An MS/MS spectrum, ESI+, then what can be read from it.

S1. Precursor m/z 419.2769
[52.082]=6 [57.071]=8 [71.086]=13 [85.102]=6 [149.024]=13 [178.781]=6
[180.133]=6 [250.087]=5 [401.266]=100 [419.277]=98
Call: Small ions: 85.102 C6H13+, 71.086 C5H11+, 57.071 C4H9+. Formula: undetermined. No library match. tR 15.3 min.

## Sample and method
Species: Gossypium
MS platform: Q Exactive
Preparation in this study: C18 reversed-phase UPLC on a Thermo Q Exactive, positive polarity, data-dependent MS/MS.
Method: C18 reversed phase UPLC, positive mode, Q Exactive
Material: cotton leaves
Dataset: Massive Cotton pos gutcontent faeces
MassIVE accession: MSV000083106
